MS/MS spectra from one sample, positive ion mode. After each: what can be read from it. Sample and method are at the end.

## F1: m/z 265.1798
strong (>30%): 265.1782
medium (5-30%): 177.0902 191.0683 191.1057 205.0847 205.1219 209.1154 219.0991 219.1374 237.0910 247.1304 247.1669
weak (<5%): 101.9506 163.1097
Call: The ion is C16H25O3+. A better scan would help confirm this. tR 12 s.

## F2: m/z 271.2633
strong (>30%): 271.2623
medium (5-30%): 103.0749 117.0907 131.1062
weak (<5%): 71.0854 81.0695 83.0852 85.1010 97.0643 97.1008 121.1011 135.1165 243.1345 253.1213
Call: Tentatively Methyl hexadecanoate, CCCCCCCCCCCCCCCC(=O)OC or a related isomer (C17H34O2, [M+H]+). Likely class: Fatty Acyls. tR 27 s.
Peak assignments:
- 271.2623 C17H35O2+ (precursor)
- 135.1165 C10H15+ loss of C7H20O2
- 131.1062 C7H15O2+ loss of C10H20
- 121.1011 C9H13+ loss of C8H22O2
- 117.0907 C6H13O2+ loss of C11H22
- 103.0749 C5H11O2+ loss of C12H24
- 97.1008 C7H13+ loss of C10H22O2
- 97.0643 C6H9O+ loss of C11H26O
- 85.1010 C6H13+ loss of C11H22O2
- 83.0852 C6H11+ loss of C11H24O2
- 81.0695 C6H9+ loss of C11H26O2
- 71.0854 C5H11+
Candidates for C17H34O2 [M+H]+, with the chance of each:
- Methyl hexadecanoate, CCCCCCCCCCCCCCCC(=O)OC 0.50
- not listed 0.50

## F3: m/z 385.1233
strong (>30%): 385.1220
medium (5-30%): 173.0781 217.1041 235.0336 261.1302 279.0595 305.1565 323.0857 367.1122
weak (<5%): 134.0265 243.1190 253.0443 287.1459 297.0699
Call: Tentatively hexaethylene glycol monophosphate, O=P(O)(O)OCCOCCOCCOCCOCCOCCO (C12H27O10P, [M+Na]+). tR 38 s.
Peak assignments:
- 385.1220 C12H27NaO10P+ (precursor)
- 367.1122 C12H25NaO9P+ loss of H2O
- 323.0857 C10H21NaO8P+ loss of C2H6O2
- 305.1565 C12H26NaO7+ loss of HPO3
- 297.0699 C8H19NaO8P+ loss of C4H8O2
- 287.1459 C12H24NaO6+ loss of H3PO4
- 279.0595 C8H17NaO7P+ loss of C4H10O3
- 261.1302 C10H22NaO6+ loss of C2H5O4P
- 253.0443 C6H15NaO7P+ loss of C6H12O3
- 243.1190 C10H20NaO5+ loss of C2H7O5P
- 235.0336 C6H13NaO6P+ loss of C6H14O4
- 217.1041 C8H18NaO5+ loss of C4H9O5P
- 173.0781 C6H14NaO4+
Candidates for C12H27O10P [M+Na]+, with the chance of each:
- hexaethylene glycol monophosphate, O=P(O)(O)OCCOCCOCCOCCOCCOCCO 0.62
- not listed 0.38

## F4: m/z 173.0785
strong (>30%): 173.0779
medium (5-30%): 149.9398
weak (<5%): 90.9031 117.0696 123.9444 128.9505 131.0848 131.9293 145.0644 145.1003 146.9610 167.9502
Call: Best ion formula, uncertain: C6H14NaO4+. tR 44 s.

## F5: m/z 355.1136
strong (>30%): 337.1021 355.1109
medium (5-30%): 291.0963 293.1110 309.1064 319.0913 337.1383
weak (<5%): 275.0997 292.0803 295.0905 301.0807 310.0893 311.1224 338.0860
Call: Likely formula C15H18N2O8 ([M+H]+, ion C15H19N2O8+). tR 55 s.
Peak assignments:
- 355.1109 C15H19N2O8+ (precursor)
- 338.0860 C15H16NO8+ loss of NH3
- 337.1021 C15H17N2O7+ loss of H2O
- 319.0913 C15H15N2O6+ loss of 2 H2O
- 309.1064 C14H17N2O6+ loss of CH2O2
- 293.1110 C14H17N2O5+ loss of CH2O3
- 292.0803 C14H14NO6+ loss of CH5NO2
- 291.0963 C14H15N2O5+ loss of CH2O2 + H2O
Candidates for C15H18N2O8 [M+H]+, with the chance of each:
- O=C(O)CCCC(NC=CC1=CC(C(=O)O)=NC(C(=O)O)C1)C(=O)O (in silico) 0.08
- Nc1c(CC(=O)O)c(N)c(CC(=O)O)c(CC(=O)O)c1CCC(=O)O 0.04
- Nc1c(CCC(=O)O)c(CC(=O)O)c(N)c(CC(=O)O)c1CC(=O)O 0.03
- not listed 0.85

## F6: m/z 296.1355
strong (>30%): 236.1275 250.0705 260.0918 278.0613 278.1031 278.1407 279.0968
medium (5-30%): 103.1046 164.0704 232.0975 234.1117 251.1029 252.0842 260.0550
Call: No confident match or formula. tR 67 s.

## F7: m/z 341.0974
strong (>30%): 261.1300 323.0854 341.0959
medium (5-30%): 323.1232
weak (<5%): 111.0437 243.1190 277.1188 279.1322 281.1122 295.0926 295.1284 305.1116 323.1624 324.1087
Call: Best ion formula, uncertain: C10H23NaO9P+. tR 73 s.
Peak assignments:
- 341.0959 C10H23NaO9P+ (precursor)
- 323.0854 C10H21NaO8P+ loss of H2O
- 261.1300 C10H22NaO6+ loss of HPO3
- 243.1190 C10H20NaO5+ loss of H3PO4
Candidates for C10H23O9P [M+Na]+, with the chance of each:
- O=P(O)(O)OCCOCCOCCOCCOCCO (in silico) 0.10
- not listed 0.90

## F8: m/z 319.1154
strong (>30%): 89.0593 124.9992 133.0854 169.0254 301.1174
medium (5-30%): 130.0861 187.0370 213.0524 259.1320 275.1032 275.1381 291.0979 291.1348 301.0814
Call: Low-mass fragments fit 133.0854 C6H13O3+, 130.0861 C6H12NO2+, 89.0593 C4H9O2+. Possible markers: 133.0854 (polyethylene glycol unit), 89.0593 (polyethylene glycol unit). tR 75 s.

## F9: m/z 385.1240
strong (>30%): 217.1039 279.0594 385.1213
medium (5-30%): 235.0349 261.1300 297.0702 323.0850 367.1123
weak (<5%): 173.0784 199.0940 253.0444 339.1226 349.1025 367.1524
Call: Tentatively hexaethylene glycol monophosphate, O=P(O)(O)OCCOCCOCCOCCOCCOCCO or a related isomer (C12H27O10P, [M+Na]+). tR 84 s.
Peak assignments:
- 385.1213 C12H27NaO10P+ (precursor)
- 367.1123 C12H25NaO9P+ loss of H2O
- 323.0850 C10H21NaO8P+ loss of C2H6O2
- 297.0702 C8H19NaO8P+ loss of C4H8O2
- 279.0594 C8H17NaO7P+ loss of C4H10O3
- 261.1300 C10H22NaO6+ loss of C2H5O4P
- 217.1039 C8H18NaO5+ loss of C4H9O5P
- 173.0784 C6H14NaO4+
Candidates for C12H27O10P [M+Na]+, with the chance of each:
- hexaethylene glycol monophosphate, O=P(O)(O)OCCOCCOCCOCCOCCOCCO 0.34
- bis[2-[2-(2-hydroxyethoxy)ethoxy]ethyl] hydrogen phosphate, O=P(O)(OCCOCCOCCO)OCCOCCOCCO 0.19
- tris[2-(2-hydroxyethoxy)ethyl] phosphate, O=P(OCCOCCO)(OCCOCCO)OCCOCCO 0.07
- not listed 0.40

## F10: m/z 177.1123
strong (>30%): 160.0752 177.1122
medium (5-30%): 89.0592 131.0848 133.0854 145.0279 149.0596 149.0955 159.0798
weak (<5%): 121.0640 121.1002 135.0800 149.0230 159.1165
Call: Best ion formula, uncertain: C8H17O4+. tR 93 s.

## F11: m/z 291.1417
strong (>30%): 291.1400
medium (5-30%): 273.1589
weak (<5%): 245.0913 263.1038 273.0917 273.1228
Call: Best ion formula, uncertain: C11H24NaO7+. Another ion of the same compound would help confirm this. tR 112 s.

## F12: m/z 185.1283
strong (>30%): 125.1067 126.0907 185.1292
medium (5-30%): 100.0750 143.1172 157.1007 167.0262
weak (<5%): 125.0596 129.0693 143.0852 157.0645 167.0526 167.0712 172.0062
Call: Likely N-[3-(2-oxopyrrolidin-1-yl)propyl]acetamide, CC(=O)NCCCN1CCCC1=O (C9H16N2O2, [M+H]+). tR 119 s.
Peak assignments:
- 185.1292 C9H17N2O2+ (precursor)
- 143.1172 C7H15N2O+ loss of C2H2O
- 126.0907 C7H12NO+ loss of C2H5NO
- 125.1067 C7H13N2+ loss of C2H4O2
- 100.0750 C5H10NO+ loss of C4H7NO
Candidates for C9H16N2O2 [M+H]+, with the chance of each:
- N-[3-(2-oxopyrrolidin-1-yl)propyl]acetamide, CC(=O)NCCCN1CCCC1=O 0.76
- not listed 0.24

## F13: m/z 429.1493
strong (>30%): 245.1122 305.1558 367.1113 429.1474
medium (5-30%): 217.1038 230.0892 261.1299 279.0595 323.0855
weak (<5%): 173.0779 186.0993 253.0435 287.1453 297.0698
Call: Best ion formula, uncertain: C14H31NaO11P+. tR 123 s.
Peak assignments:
- 429.1474 C14H31NaO11P+ (precursor)
- 367.1113 C12H25NaO9P+ loss of C2H6O2
- 323.0855 C10H21NaO8P+ loss of C4H10O3
- 305.1558 C12H26NaO7+ loss of C2H5O4P
- 297.0698 C8H19NaO8P+ loss of C6H12O3
- 279.0595 C8H17NaO7P+ loss of C6H14O4
- 261.1299 C10H22NaO6+ loss of C4H9O5P
- 217.1038 C8H18NaO5+
Candidates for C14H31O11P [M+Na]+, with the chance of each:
- O=P(O)(O)OCCOCCOCCOCCOCCOCCOCCO (in silico) 0.11
- O=P(O)(OCCO)OCCOCCOCCOCCOCCOCCO (in silico) 0.05
- not listed 0.84

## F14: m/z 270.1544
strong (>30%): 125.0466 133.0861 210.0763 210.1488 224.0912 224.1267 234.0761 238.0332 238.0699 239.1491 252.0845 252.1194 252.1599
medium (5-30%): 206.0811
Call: No confident match or formula. tR 131 s.

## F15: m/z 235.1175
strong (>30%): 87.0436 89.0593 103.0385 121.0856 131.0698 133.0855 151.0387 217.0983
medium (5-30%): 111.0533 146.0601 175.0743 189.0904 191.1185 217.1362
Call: Mass differences fit C6H10O4 to 89.0593. Low-mass fragments fit 133.0855 C6H13O3+, 131.0698 C6H11O3+, 121.0856 C5H13O3+, 103.0385 C4H7O3+, 89.0593 C4H9O2+, 87.0436 C4H7O2+. Possible markers: 133.0855 (polyethylene glycol unit), 89.0593 (polyethylene glycol unit). tR 134 s.

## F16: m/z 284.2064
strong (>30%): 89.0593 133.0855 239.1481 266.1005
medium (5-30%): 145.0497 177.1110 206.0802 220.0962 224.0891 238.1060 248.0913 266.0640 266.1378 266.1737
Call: Likely formula C12H26O6 ([M+NH4]+, ion C12H30NO6+). tR 138 s.

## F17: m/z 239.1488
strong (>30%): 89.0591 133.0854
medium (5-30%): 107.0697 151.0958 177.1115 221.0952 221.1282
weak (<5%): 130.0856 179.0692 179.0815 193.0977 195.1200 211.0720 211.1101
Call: Likely pentaethylene glycol, OCCOCCOCCOCCOCCO (C10H22O6, [M+H]+). Likely class: Organooxygen compounds. A better scan would help confirm this. tR 140 s.
Peak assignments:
- 177.1115 C8H17O4+ loss of C2H6O2
- 151.0958 C6H15O4+ loss of C4H8O2
- 133.0854 C6H13O3+ loss of C4H10O3
- 107.0697 C4H11O3+ loss of C6H12O3
- 89.0591 C4H9O2+ loss of C6H14O4
Candidates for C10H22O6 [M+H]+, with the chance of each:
- pentaethylene glycol, OCCOCCOCCOCCOCCO 0.83
- not listed 0.17

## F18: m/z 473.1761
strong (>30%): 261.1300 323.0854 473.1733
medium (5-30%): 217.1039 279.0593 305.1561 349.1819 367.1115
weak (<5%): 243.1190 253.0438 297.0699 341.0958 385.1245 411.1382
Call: Likely formula C16H35O12P ([M+Na]+, ion C16H35NaO12P+). tR 143 s.
Peak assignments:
- 473.1733 C16H35NaO12P+ (precursor)
- 411.1382 C14H29NaO10P+ loss of C2H6O2
- 385.1245 C14H26O10P+ loss of C2H9NaO2
- 367.1115 C12H25NaO9P+ loss of C4H10O3
- 349.1819 C14H30NaO8+ loss of C2H5O4P
- 341.0958 C10H23NaO9P+ loss of C6H12O3
- 323.0854 C10H21NaO8P+ loss of C6H14O4
- 305.1561 C12H26NaO7+ loss of C4H9O5P
- 297.0699 C8H19NaO8P+ loss of C8H16O4
- 279.0593 C8H17NaO7P+ loss of C8H18O5
- 261.1300 C10H22NaO6+
- 253.0438 C6H15NaO7P+
- 243.1190 C10H20NaO5+
- 217.1039 C8H18NaO5+
Candidates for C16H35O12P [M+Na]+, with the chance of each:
- O=P(O)(O)OCCOCCOCCOCCOCCOCCOCCOCCO (in silico) 0.14
- not listed 0.86

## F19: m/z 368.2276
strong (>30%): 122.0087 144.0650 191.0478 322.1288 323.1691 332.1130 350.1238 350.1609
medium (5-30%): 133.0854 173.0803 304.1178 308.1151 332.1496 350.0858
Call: Mass differences fit C2H7N to 323.1691. Low-mass fragments fit 144.0650 C6H10NO3+, 133.0854 C6H13O3+. Possible markers: 133.0854 (polyethylene glycol unit). tR 148 s.

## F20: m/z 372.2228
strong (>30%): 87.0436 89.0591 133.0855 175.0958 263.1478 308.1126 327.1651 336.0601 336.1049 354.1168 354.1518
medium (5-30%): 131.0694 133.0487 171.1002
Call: Best ion formula, uncertain: C15H34NO9+. A better scan would help confirm this. tR 149 s.

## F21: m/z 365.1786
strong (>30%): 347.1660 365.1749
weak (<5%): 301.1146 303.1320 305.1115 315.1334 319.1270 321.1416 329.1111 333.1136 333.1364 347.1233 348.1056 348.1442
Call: Ranked ion formulas (unconfirmed): C20H29O4S+ (score 0.15, explains 33%). Mass differences fit H2O to 347.1660. tR 165 s.

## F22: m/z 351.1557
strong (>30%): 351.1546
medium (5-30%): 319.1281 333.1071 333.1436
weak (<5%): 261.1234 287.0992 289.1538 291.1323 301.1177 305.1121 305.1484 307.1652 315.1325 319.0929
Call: Best ion formula, uncertain: C17H23N2O6+. tR 168 s.
Peak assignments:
- 351.1546 C17H23N2O6+ (precursor)
- 333.1436 C17H21N2O5+ loss of H2O
- 319.1281 C16H19N2O5+ loss of CH4O
- 315.1325 C17H19N2O4+ loss of 2 H2O
- 305.1484 C16H21N2O4+ loss of CH2O2
- 305.1121 C15H17N2O5+ loss of C2H6O
- 301.1177 C16H17N2O4+ loss of CH6O2
- 291.1323 C15H19N2O4+ loss of C2H4O2
- 289.1538 C16H21N2O3+ loss of CH2O3

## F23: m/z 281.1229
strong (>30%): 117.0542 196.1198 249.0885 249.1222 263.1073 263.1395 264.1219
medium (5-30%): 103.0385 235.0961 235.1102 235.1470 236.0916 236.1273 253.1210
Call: The ion is C11H21O8+. A better scan would help confirm this. tR 186 s.

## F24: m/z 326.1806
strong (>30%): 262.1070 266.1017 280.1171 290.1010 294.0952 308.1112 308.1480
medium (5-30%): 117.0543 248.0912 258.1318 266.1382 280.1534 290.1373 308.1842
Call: Low-mass fragments fit 117.0543 C5H9O3+. tR 187 s.

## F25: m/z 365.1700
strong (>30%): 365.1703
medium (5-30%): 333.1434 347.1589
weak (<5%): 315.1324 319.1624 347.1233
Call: Likely formula C18H24N2O6 ([M+H]+, ion C18H25N2O6+). tR 191 s.
Peak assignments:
- 365.1703 C18H25N2O6+ (precursor)
- 347.1589 C18H23N2O5+ loss of H2O
- 333.1434 C17H21N2O5+ loss of CH4O
- 315.1324 C17H19N2O4+ loss of CH6O2

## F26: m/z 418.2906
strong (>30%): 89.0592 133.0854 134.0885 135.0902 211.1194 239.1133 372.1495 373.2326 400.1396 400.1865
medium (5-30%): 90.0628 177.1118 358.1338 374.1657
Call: Mass differences fit C2H7N to 373.2326. Low-mass fragments fit 133.0854 C6H13O3+, 89.0592 C4H9O2+. Possible markers: 133.0854 (polyethylene glycol unit), 89.0592 (polyethylene glycol unit). tR 195 s.

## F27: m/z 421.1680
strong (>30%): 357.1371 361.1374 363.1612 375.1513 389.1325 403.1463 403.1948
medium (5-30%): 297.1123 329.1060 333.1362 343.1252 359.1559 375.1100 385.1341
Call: Probably not a sample metabolite as such: iron adduct ion, FeC16H35N3O4S+. tR 202 s.

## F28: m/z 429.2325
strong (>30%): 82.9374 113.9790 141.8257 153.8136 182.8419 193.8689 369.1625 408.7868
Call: Best ion formula, uncertain: C18H37O11+. A better scan would help confirm this. tR 211 s.

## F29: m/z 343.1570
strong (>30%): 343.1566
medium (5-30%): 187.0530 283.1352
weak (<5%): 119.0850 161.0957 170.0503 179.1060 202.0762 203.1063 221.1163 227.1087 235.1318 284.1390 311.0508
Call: Mass differences fit C2H4O2 to 283.1352. Low-mass fragments fit 119.0850 C9H11+. tR 229 s.

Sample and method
Source given for the study: environmental samples
Mass spectrometer: LTQ Orbitrap Elite
Extract: PPL solid-phase extraction
Method: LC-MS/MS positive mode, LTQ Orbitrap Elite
Site: Imperial Beach
Setting: pier ocean water
Material: seawater or river water
Latitude and longitude as deposited: 32.58 N, 117.14 W
Data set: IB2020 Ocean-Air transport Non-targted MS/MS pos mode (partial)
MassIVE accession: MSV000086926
